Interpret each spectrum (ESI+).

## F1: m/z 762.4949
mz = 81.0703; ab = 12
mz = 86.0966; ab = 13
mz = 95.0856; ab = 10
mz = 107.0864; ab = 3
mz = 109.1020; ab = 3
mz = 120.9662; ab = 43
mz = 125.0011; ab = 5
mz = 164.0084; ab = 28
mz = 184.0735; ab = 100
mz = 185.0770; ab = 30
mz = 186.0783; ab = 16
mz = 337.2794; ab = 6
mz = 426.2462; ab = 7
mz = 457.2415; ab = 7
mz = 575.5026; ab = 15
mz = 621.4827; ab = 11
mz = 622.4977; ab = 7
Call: Fragments with one fitting formula: 95.0856 C7H11+, 86.0966 C5H12N+, 81.0703 C6H9+. RT = 5.0 min

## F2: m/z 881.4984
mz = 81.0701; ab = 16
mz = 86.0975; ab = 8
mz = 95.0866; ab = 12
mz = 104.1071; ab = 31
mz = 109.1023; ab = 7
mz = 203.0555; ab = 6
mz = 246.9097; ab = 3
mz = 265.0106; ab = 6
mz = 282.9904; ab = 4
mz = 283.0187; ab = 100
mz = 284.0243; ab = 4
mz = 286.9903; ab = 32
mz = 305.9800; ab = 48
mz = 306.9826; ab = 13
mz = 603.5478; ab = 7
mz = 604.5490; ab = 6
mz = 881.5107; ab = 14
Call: Fragments with one fitting formula: 104.1071 C5H14NO+, 95.0866 C7H11+, 81.0701 C6H9+. Often a marker: 104.1071 (choline); isomers are possible. RT = 5.3 min

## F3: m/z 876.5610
mz = 79.0553; ab = 12; assignment = C6H7+
mz = 81.0701; ab = 48; assignment = C6H9+
mz = 83.0864; ab = 11; assignment = C6H11+
mz = 86.0973; ab = 11
mz = 91.0551; ab = 4; assignment = C7H7+
mz = 93.0702; ab = 16; assignment = C7H9+
mz = 95.0857; ab = 42; assignment = C7H11+
mz = 97.1021; ab = 5; assignment = C7H13+
mz = 107.0867; ab = 12
mz = 109.1025; ab = 15
mz = 121.1026; ab = 10
mz = 123.1185; ab = 10
mz = 133.1026; ab = 5
mz = 146.9839; ab = 17; assignment = C4H4O4P+
mz = 184.0759; ab = 14; assignment = C12H10NO+
mz = 263.2401; ab = 7
mz = 284.0003; ab = 7; assignment = C3H11NO12P+
mz = 286.9893; ab = 19
mz = 575.5067; ab = 9; assignment = C37H67O4+
mz = 599.5035; ab = 100; assignment = C39H67O4+
mz = 600.5078; ab = 57
mz = 601.5130; ab = 16
Call: A weak lead: PI 36:4, C45H79O13P, [M+NH4]+. RT = 5.3 min

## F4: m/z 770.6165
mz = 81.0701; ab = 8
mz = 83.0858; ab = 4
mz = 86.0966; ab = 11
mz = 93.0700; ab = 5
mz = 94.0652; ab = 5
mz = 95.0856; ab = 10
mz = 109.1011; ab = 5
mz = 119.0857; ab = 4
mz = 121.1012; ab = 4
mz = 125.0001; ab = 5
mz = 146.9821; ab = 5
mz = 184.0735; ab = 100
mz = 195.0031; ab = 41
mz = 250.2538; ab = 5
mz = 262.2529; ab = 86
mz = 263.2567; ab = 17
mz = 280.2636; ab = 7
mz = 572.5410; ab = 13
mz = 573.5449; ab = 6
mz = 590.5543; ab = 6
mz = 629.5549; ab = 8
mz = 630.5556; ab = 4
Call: Fragments with one fitting formula: 95.0856 C7H11+, 93.0700 C7H9+, 86.0966 C5H12N+, 81.0701 C6H9+. RT = 5.3 min

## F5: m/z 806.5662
mz = 81.0701; ab = 9; assignment = C6H9+
mz = 83.0857; ab = 3
mz = 86.0966; ab = 39; assignment = C5H12N+
mz = 93.0700; ab = 3
mz = 95.0856; ab = 9; assignment = C7H11+
mz = 109.1013; ab = 4; assignment = C8H13+
mz = 121.1013; ab = 4
mz = 146.9819; ab = 100; assignment = C2H5NaO4P+
mz = 184.0735; ab = 9
mz = 601.5181; ab = 6
mz = 602.5231; ab = 3
mz = 622.4912; ab = 3
mz = 623.5009; ab = 28
mz = 624.5048; ab = 14
mz = 625.5134; ab = 5
mz = 747.4938; ab = 15; assignment = C41H73NaO8P+ (loss of C3H9N)
mz = 748.4980; ab = 8
mz = 749.5063; ab = 4
mz = 806.5668; ab = 15; assignment = precursor
Call: C44H82NNaO8P+; most likely C44H82NO8P as [M+Na]+. No structure assigned. RT = 5.4 min

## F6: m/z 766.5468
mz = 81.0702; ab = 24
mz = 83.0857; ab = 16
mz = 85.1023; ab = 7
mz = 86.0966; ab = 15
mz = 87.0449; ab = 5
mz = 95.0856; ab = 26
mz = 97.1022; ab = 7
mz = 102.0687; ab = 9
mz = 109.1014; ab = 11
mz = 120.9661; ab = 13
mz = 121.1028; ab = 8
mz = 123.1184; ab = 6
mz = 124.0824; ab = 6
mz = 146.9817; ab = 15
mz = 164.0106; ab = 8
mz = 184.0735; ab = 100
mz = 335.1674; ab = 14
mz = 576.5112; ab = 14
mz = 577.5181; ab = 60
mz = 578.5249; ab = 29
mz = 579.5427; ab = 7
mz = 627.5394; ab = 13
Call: Fragments with one fitting formula: 109.1014 C8H13+, 97.1022 C7H13+, 95.0856 C7H11+, 87.0449 C4H7O2+, 86.0966 C5H12N+, 83.0857 C6H11+, 81.0702 C6H9+. RT = 5.4 min

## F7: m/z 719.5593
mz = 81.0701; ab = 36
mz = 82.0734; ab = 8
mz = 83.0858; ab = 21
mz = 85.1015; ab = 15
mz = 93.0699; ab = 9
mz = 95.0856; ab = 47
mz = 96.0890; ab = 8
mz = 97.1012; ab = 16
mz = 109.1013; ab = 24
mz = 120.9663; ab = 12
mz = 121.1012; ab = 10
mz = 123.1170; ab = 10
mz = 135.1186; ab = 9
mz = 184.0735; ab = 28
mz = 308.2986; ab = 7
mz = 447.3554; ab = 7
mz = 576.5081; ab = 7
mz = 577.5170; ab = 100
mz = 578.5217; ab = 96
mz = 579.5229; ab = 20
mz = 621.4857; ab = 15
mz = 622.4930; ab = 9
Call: Fragments with one fitting formula: 123.1170 C9H15+, 121.1012 C9H13+, 109.1013 C8H13+, 97.1012 C7H13+, 95.0856 C7H11+, 93.0699 C7H9+, 85.1015 C6H13+, 83.0858 C6H11+, 81.0701 C6H9+. RT = 5.5 min

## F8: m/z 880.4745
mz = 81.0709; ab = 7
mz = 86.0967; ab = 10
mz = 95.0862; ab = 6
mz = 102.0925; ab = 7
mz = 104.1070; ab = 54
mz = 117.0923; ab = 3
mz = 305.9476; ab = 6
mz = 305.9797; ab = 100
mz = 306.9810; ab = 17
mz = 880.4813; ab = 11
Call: Fragments with one fitting formula: 104.1070 C5H14NO+, 95.0862 C7H11+, 86.0967 C5H12N+, 81.0709 C6H9+. Often a marker: 104.1070 (choline); isomers are possible. RT = 5.7 min

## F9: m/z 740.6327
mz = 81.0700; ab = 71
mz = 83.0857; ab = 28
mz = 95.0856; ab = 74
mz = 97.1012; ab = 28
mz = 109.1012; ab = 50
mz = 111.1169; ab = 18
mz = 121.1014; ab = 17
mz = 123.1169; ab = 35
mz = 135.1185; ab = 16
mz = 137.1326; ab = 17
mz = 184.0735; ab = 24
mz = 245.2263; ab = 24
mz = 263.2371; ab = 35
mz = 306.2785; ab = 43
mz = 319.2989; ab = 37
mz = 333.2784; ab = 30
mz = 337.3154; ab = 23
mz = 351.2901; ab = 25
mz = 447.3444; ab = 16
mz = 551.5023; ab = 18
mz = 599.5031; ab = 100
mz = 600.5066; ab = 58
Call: Fragments with one fitting formula: 137.1326 C10H17+, 123.1169 C9H15+, 121.1014 C9H13+, 111.1169 C8H15+, 109.1012 C8H13+, 97.1012 C7H13+, 95.0856 C7H11+, 83.0857 C6H11+, 81.0700 C6H9+. RT = 5.8 min

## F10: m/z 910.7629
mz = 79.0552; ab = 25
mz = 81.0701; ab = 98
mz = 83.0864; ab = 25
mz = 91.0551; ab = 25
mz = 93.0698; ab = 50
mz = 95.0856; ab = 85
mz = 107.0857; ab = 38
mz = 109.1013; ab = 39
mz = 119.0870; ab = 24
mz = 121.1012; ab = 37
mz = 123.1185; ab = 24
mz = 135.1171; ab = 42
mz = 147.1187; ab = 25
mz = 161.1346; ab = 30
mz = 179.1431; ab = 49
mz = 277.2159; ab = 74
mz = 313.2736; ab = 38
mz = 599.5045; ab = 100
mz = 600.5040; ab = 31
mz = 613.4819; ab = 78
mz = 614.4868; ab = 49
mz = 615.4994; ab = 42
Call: Fragments with one fitting formula: 135.1171 C10H15+, 121.1012 C9H13+, 109.1013 C8H13+, 107.0857 C8H11+, 95.0856 C7H11+, 93.0698 C7H9+, 91.0551 C7H7+, 83.0864 C6H11+, 81.0701 C6H9+, 79.0552 C6H7+. Often a marker: 91.0551 (benzyl or tropylium); isomers are possible. RT = 5.8 min

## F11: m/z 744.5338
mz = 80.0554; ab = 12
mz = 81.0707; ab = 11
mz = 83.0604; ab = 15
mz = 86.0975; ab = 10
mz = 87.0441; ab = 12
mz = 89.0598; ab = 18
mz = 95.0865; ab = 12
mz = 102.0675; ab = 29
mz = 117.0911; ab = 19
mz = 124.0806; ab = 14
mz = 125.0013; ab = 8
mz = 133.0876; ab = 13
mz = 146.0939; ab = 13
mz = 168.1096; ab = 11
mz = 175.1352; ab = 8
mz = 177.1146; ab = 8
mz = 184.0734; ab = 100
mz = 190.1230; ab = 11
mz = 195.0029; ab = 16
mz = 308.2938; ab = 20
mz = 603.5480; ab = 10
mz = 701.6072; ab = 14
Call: Fragments with one fitting formula: 95.0865 C7H11+, 89.0598 C4H9O2+, 87.0441 C4H7O2+, 83.0604 C4H7N2+, 81.0707 C6H9+. Often a marker: 89.0598 (polyethylene glycol unit); isomers are possible. RT = 5.8 min

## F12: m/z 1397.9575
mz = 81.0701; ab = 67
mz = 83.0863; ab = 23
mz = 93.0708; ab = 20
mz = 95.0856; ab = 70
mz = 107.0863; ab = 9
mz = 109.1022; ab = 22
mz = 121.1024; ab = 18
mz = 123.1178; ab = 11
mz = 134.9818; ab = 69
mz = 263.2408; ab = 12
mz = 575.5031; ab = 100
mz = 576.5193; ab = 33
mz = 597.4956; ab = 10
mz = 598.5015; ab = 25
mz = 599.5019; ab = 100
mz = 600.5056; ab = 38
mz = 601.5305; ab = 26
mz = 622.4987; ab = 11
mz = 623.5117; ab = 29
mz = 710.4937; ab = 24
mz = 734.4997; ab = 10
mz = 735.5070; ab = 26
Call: Fragments with one fitting formula: 123.1178 C9H15+, 109.1022 C8H13+, 107.0863 C8H11+, 95.0856 C7H11+, 93.0708 C7H9+, 83.0863 C6H11+, 81.0701 C6H9+. RT = 5.9 min

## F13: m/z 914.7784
mz = 79.0550; ab = 27; assignment = C6H7+
mz = 81.0700; ab = 100; assignment = C6H9+
mz = 83.0863; ab = 21; assignment = C6H11+
mz = 91.0553; ab = 20; assignment = C7H7+
mz = 93.0699; ab = 44; assignment = C7H9+
mz = 95.0856; ab = 82; assignment = C7H11+
mz = 105.0710; ab = 27
mz = 107.0866; ab = 29
mz = 109.1012; ab = 42; assignment = C8H13+
mz = 119.0868; ab = 23
mz = 121.1026; ab = 39
mz = 131.0870; ab = 19
mz = 133.1027; ab = 21
mz = 135.1183; ab = 29
mz = 149.1342; ab = 21
mz = 261.2252; ab = 35
mz = 597.4971; ab = 31
mz = 599.5137; ab = 26
mz = 600.5185; ab = 29; assignment = C35H70NO6+
mz = 601.5179; ab = 41; assignment = C39H69O4+
mz = 616.5150; ab = 22; assignment = C35H70NO7+
mz = 880.7595; ab = 19
Call: Ion formula probably C57H104NO7+. This ion alone may not settle the call. RT = 6.0 min

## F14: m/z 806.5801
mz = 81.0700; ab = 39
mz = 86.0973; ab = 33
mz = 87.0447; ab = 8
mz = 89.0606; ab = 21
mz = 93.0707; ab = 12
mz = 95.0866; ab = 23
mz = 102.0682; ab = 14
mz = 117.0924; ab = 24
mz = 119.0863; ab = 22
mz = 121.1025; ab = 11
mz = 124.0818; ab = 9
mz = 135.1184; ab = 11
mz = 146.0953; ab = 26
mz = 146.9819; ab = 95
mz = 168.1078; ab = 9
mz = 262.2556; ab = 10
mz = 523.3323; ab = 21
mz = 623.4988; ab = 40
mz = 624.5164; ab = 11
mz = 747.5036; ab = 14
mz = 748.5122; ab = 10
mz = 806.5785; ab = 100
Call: Losses from the precursor: C3H9N to 747.5036. Fragments with one fitting formula: 119.0863 C9H11+, 95.0866 C7H11+, 93.0707 C7H9+, 89.0606 C4H9O2+, 87.0447 C4H7O2+, 86.0973 C5H12N+, 81.0700 C6H9+. Often a marker: 89.0606 (polyethylene glycol unit); isomers are possible. RT = 6.0 min

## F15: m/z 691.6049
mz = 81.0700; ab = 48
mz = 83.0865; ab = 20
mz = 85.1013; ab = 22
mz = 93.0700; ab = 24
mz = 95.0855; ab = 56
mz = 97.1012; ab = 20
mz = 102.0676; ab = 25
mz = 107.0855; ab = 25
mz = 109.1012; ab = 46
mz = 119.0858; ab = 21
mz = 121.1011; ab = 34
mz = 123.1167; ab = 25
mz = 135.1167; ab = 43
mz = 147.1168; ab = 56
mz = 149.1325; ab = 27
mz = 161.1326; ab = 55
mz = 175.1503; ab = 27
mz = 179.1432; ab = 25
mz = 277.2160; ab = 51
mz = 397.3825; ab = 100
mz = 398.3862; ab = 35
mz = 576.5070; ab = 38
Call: Fragments with one fitting formula: 161.1326 C12H17+, 149.1325 C11H17+, 147.1168 C11H15+, 135.1167 C10H15+, 123.1167 C9H15+, 121.1011 C9H13+, 119.0858 C9H11+, 109.1012 C8H13+, 107.0855 C8H11+, 97.1012 C7H13+, 95.0855 C7H11+, 93.0700 C7H9+, 85.1013 C6H13+, 83.0865 C6H11+, 81.0700 C6H9+. RT = 6.1 min

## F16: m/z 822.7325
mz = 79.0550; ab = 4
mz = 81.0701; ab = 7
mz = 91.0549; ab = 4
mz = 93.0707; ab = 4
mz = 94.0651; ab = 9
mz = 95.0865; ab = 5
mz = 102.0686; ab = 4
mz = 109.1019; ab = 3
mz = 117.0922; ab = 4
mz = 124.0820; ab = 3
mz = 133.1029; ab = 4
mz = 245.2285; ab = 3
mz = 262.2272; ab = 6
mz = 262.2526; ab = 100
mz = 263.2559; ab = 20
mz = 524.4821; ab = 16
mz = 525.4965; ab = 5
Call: Fragments with one fitting formula: 95.0865 C7H11+, 94.0651 C6H8N+, 81.0701 C6H9+. RT = 6.1 min

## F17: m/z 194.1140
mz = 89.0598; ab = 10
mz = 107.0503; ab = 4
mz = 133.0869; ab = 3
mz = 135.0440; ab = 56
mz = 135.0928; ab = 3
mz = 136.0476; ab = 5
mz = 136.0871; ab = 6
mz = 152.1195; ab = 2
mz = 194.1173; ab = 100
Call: Fragments with one fitting formula: 133.0869 C6H13O3+, 89.0598 C4H9O2+. Often a marker: 89.0598 (polyethylene glycol unit); isomers are possible. RT = 6.1 min

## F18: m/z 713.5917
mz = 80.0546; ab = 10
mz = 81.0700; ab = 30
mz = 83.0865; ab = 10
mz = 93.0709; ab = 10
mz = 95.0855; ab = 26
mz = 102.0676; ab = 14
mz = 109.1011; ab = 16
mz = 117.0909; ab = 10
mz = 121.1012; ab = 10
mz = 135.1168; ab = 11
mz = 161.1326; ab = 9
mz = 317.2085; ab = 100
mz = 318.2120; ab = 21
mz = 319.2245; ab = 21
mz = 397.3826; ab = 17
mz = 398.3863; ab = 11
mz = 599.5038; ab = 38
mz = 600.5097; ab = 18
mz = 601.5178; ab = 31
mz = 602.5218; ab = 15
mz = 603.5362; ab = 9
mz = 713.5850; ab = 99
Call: Fragments with one fitting formula: 161.1326 C12H17+, 135.1168 C10H15+, 121.1012 C9H13+, 109.1011 C8H13+, 95.0855 C7H11+, 93.0709 C7H9+, 83.0865 C6H11+, 81.0700 C6H9+. RT = 6.2 min

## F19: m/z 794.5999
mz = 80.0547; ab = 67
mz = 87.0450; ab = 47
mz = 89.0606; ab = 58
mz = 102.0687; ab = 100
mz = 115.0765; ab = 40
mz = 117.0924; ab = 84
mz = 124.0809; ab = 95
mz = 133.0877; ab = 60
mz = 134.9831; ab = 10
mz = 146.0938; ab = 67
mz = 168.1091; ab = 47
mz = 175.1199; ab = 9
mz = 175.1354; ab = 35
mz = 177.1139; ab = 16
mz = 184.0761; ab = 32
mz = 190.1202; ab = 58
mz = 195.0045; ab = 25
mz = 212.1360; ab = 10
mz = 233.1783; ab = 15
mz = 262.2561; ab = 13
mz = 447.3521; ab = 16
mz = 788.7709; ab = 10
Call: Fragments with one fitting formula: 89.0606 C4H9O2+, 87.0450 C4H7O2+. Often a marker: 89.0606 (polyethylene glycol unit); isomers are possible. RT = 6.3 min

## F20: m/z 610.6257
mz = 89.0604; ab = 4
mz = 98.0364; ab = 3
mz = 231.9207; ab = 4
mz = 281.2950; ab = 36; assignment = C18H37N2+
mz = 282.2503; ab = 6
mz = 282.2785; ab = 100; assignment = C18H36NO+
mz = 283.2824; ab = 26
mz = 299.3109; ab = 22
mz = 300.3135; ab = 5
mz = 309.3251; ab = 35; assignment = C20H41N2+
mz = 310.3092; ab = 86; assignment = C20H40NO+
mz = 311.3188; ab = 18
mz = 327.3427; ab = 22
mz = 378.3540; ab = 4
mz = 493.1277; ab = 4
mz = 565.5666; ab = 31; assignment = C36H73N2O2+ (loss of C2H7N)
mz = 566.5806; ab = 16
mz = 578.5282; ab = 5
Call: Ion formula probably C38H80N3O2+. This ion alone may not settle the call. RT = 6.3 min

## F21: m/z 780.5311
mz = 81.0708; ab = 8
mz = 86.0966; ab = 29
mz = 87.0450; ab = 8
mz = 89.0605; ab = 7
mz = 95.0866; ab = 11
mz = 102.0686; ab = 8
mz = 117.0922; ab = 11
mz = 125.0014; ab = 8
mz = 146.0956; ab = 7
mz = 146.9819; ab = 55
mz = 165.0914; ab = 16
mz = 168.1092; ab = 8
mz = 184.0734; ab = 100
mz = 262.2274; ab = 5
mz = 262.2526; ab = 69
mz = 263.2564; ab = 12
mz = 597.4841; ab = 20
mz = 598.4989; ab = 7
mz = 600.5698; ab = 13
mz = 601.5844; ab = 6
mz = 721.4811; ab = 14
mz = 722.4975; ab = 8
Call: Fragments with one fitting formula: 89.0605 C4H9O2+, 87.0450 C4H7O2+, 86.0966 C5H12N+, 81.0708 C6H9+. RT = 6.5 min

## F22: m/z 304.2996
mz = 91.0543; ab = 44; assignment = C7H7+
mz = 92.0584; ab = 2
mz = 129.9876; ab = 33
mz = 151.9716; ab = 2
mz = 212.2373; ab = 24; assignment = C14H30N+ (loss of C7H8)
mz = 213.2439; ab = 5
mz = 236.9889; ab = 1
mz = 291.8714; ab = 1
mz = 304.2993; ab = 100; assignment = precursor
Call: Ion formula C21H38N+; adduct and structure open. A better scan would help confirm this. RT = 6.7 min

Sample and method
Species: Zea mays with Bacillus subtilis
Instrument: Q-Exactive
Study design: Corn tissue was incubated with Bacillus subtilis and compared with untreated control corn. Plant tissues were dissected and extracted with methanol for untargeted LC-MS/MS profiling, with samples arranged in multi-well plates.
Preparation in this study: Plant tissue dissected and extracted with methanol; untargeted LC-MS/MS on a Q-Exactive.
Treatment: Bacillus subtilis inoculation
Extract: methanol
Material: corn plant tissue
Title: Corn-Bacillus Interaction V
Accession: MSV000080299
